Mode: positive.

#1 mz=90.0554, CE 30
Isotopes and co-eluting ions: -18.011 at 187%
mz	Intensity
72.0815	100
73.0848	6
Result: Best ion formula, uncertain: C3H8NO2+. A better scan would help confirm this. Much of the strong signal is not assigned to this ion. It comes off at 755 s.

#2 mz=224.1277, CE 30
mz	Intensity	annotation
58.0660	11	C3H8N+
60.0816	7	C3H10N+
70.0658	4	C4H8N+
72.0814	4	C4H10N+
79.0548	4	C6H7+
84.0813	5	C5H10N+
93.0703	12	C7H9+
121.0649	15	C8H9O+
125.0708	4
149.0234	2
153.1019	2
165.0545	42	C9H9O3+
165.1021	6
166.0579	4
209.1282	64
224.1278	100	C12H18NO3+ (precursor)
Result: The ion is C12H18NO3+. Estimated probability 0.99. It comes off at 760 s.

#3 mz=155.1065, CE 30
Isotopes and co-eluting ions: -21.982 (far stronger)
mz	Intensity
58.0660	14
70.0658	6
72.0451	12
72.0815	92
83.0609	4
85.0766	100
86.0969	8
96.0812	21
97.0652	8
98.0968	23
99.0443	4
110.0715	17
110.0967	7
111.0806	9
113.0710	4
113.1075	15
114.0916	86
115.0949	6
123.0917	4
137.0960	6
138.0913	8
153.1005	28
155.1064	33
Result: Ion C9H15O2+, likely [M+H]+ of C9H14O2; structure open. Much of the strong signal is not assigned to this ion. It comes off at 760 s.

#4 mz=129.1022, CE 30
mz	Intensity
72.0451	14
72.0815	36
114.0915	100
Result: Ion C6H13N2O+, likely [M+H]+ of C6H12N2O; structure open. It comes off at 760 s.

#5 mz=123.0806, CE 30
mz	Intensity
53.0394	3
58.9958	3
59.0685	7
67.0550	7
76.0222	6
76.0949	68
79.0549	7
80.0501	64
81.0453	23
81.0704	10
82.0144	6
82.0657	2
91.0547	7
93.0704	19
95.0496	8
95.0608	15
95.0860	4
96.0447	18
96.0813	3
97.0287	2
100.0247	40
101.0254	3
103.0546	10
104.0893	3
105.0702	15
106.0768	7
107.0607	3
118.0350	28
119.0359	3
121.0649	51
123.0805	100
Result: Ion C8H11O+, likely [M+H]+ of C8H10O; structure open. It comes off at 761 s.

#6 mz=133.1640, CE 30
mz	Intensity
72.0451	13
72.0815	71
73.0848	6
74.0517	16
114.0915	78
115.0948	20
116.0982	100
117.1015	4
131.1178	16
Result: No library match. No formula scored well. The spectrum may be mixed. It comes off at 761 s.

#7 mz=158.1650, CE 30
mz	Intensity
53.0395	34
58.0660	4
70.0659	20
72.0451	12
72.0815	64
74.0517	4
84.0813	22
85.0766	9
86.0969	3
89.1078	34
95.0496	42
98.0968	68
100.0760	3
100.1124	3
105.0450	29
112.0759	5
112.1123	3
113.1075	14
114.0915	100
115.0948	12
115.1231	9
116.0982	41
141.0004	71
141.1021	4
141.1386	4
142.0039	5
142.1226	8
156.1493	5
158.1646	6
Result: Ion C8H20N3+, likely [M+H]+ of C8H19N3; structure open. It comes off at 762 s.

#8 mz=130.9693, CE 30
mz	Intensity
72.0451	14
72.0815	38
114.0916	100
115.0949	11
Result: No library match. No formula scored well. The spectrum may be mixed. It comes off at 764 s.

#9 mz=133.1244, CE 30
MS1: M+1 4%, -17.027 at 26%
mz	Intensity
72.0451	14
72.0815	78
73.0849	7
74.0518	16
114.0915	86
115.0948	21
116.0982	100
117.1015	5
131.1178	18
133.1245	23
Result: The ion is C6H15N2O+. What was isolated is the M+2 isotope of that ion. Estimated probability 0.98. It comes off at 765 s.

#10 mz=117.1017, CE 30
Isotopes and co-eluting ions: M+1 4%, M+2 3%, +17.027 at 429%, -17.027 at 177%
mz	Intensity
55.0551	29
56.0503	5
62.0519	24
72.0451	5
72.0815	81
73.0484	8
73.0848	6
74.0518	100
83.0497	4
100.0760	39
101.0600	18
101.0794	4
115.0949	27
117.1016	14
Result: Best ion formula, uncertain: C5H13N2O+. It comes off at 766 s.

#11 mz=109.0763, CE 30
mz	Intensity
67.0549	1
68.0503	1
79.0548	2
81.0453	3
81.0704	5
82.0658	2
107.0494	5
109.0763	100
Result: Ion C6H9N2+, likely [M+H]+ of C6H8N2; structure open. It comes off at 766 s.

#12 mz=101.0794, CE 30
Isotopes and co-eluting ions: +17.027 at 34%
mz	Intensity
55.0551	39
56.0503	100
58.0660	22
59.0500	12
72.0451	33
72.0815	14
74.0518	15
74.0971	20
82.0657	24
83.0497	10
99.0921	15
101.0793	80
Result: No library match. No formula scored well. It comes off at 766 s.

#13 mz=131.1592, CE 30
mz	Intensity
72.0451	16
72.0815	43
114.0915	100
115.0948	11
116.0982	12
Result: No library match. No formula scored well. The spectrum may be mixed. It comes off at 767 s.

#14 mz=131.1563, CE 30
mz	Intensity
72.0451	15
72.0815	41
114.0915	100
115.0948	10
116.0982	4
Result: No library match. No formula scored well. Low-mass fragments fit 72.0815 C4H10N+. The spectrum may be mixed. It comes off at 767 s.

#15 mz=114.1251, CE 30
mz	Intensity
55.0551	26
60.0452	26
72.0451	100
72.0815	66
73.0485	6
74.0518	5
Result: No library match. No formula scored well. The spectrum may be mixed. It comes off at 768 s.

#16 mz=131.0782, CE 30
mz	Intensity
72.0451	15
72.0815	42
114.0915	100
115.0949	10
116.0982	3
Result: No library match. No formula scored well. Low-mass fragments fit 72.0815 C4H10N+. The spectrum may be mixed. It comes off at 769 s.

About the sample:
Source: Mus musculus gut microbiota
Instrument: Thermo Q Exactive Orbitrap
This injection: dose: 4 g/L; time: 24 h; method: HILIC positive mode; treatment: 13C-cellulose; material: culture medium of fecal microbiota; chromatography: HILIC; SeQuant ZIC-HILIC (150 x 2.1mm, 5um)
Study: Analysis of metabolites in gut microbioal culture media and microbial cells
Accession: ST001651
